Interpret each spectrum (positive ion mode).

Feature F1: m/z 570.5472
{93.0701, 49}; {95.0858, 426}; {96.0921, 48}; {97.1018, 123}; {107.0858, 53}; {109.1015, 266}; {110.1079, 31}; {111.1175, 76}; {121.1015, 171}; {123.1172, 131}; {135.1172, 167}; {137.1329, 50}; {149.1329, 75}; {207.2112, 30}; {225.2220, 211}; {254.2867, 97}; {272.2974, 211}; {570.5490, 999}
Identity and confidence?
Tentative formulas, best first: C35H72NO4+, score 0.62. Assuming C35H72NO4+: peaks explained: 225.2220 C15H29O+, 207.2112 C15H27+, 149.1329 C11H17+, 137.1329 C10H17+, 135.1172 C10H15+, 123.1172 C9H15+, 121.1015 C9H13+, 111.1175 C8H15+, 109.1015 C8H13+, 107.0858 C8H11+, 97.1018 C7H13+, 95.0858 C7H11+, 93.0701 C7H9+. Observed at 1668 s.

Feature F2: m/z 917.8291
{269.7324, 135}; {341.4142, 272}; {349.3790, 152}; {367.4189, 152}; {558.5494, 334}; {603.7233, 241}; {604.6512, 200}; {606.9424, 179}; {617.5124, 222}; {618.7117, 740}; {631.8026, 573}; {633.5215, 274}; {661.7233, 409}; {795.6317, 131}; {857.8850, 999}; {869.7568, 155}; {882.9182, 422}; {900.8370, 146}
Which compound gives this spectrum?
Ion formula probably C57H109N2O6+. Another ion of the same compound would help confirm this. Observed at 1701 s.

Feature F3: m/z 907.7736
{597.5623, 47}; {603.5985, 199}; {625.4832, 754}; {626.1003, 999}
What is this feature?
Ion formula probably C57H104NaO6+. Observed at 1693 s.

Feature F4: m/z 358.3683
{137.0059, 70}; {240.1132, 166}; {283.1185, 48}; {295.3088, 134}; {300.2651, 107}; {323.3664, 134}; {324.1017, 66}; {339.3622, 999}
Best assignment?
Ion formula probably C22H48NO2+. Much of the strong signal is not assigned to this ion. Observed at 1686 s.

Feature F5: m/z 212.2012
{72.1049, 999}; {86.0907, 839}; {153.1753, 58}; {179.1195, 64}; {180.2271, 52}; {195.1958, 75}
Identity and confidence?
Ion formula probably C13H26NO+. Much of the strong signal is not assigned to this ion. Observed at 1677 s.

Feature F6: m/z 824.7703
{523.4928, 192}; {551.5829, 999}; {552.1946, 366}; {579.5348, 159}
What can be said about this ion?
Ion formula probably C51H102NO6+. Observed at 1697 s.

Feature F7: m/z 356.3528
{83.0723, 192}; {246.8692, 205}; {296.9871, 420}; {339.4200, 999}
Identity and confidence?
The ion is C22H46NO2+. Much of the strong signal is not assigned to this ion. Observed at 1687 s.

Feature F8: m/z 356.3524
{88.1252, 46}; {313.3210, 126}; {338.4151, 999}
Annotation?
The ion is C22H46NO2+. Much of the strong signal is not assigned to this ion. Observed at 1669 s.

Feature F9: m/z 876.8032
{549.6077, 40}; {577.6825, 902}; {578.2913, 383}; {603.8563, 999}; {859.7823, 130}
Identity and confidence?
Ion formula probably C55H106NO6+. Much of the strong signal is not assigned to this ion. Observed at 1692 s.

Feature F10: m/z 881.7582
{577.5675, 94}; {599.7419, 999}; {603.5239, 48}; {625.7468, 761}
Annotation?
The ion is C55H102NaO6+. A better scan would help confirm this. Observed at 1692 s.

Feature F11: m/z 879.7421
{575.6050, 120}; {577.6215, 61}; {597.5834, 999} C38H77O4+; {599.5826, 440}; {601.5861, 61}; {603.6142, 45}; {623.5784, 548} C43H75O2+; {625.5836, 358}
What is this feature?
Ion C55H100NaO6+, likely [M+Na]+ of C55H100O6; structure open. Likely class: Glycerolipids. A better scan would help confirm this. (p = 0.91). Observed at 1673 s.

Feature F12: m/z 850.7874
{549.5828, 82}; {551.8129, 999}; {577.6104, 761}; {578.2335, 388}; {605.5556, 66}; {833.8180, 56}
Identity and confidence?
Ion formula probably C53H104NO6+. Much of the strong signal is not assigned to this ion. Observed at 1693 s.

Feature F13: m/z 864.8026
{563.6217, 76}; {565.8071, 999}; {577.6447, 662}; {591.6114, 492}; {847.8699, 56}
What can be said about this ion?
Ion formula probably C54H106NO6+. Observed at 1702 s.

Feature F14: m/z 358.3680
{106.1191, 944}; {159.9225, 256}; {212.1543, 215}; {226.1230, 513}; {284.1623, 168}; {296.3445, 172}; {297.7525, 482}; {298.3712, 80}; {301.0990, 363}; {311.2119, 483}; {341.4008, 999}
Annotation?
Ion formula probably C22H48NO2+. Observed at 1696 s.

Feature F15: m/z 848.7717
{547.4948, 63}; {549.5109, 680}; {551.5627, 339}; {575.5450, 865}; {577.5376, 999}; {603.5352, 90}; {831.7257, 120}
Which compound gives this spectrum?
The ion is C53H102NO6+. A better scan would help confirm this. Observed at 1675 s.

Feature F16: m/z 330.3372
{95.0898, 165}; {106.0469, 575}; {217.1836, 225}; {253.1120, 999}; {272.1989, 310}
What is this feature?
Ion formula probably C20H44NO2+. Much of the strong signal is not assigned to this ion. Observed at 1675 s.

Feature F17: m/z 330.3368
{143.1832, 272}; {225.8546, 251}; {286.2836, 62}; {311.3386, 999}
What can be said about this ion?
The ion is C20H44NO2+. Much of the strong signal is not assigned to this ion. Observed at 1695 s.

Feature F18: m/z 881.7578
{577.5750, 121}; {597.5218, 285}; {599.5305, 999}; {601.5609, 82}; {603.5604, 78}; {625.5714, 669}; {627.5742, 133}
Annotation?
The ion is C55H102NaO6+. A better scan would help confirm this. Observed at 1700 s.

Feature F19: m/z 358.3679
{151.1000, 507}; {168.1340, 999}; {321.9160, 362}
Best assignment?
Ion formula probably C22H48NO2+. Observed at 1668 s.

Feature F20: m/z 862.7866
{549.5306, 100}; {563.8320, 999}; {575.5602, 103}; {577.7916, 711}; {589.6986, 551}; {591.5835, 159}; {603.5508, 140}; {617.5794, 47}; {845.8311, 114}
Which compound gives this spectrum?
Ion formula probably C54H104NO6+. A better scan would help confirm this. Much of the strong signal is not assigned to this ion. Observed at 1679 s.

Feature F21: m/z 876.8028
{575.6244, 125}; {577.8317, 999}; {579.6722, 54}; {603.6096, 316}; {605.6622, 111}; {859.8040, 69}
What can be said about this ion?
Ion formula probably C55H106NO6+. A better scan would help confirm this. Much of the strong signal is not assigned to this ion. Observed at 1700 s.

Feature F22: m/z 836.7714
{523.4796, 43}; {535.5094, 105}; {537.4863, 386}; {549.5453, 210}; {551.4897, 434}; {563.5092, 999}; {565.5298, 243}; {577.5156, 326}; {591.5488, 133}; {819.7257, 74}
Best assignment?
The ion is C52H102NO6+. A better scan would help confirm this. Observed at 1686 s.

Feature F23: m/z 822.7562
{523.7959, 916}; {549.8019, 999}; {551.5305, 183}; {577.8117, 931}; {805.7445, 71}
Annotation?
Ion formula probably C51H100NO6+. A better scan would help confirm this. Much of the strong signal is not assigned to this ion. Observed at 1667 s.

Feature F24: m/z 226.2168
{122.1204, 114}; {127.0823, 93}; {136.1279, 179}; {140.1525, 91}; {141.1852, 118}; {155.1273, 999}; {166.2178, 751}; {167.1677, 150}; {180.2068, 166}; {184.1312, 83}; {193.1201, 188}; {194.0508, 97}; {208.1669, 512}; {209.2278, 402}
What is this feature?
Ion formula probably C14H28NO+. A better scan would help confirm this. Much of the strong signal is not assigned to this ion. Observed at 1679 s.

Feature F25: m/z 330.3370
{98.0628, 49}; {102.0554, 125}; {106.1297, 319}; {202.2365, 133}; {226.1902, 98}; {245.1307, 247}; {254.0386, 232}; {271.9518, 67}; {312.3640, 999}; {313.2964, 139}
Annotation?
Ion C20H44NO2+, likely [M+NH4]+ of C20H40O2; structure open. Much of the strong signal is not assigned to this ion. Observed at 1704 s.

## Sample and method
Organism or sample type: Homo sapiens
MS platform: LTQ Orbitrap Velos
Study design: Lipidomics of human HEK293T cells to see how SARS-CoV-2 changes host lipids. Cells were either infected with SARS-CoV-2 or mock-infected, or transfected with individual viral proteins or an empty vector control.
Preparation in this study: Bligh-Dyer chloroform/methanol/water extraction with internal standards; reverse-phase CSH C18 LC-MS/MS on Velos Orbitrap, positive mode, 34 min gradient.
Run details: time: 48 h; material: cells; treatment: viral protein E plasmid; strain: HEK293T
Study: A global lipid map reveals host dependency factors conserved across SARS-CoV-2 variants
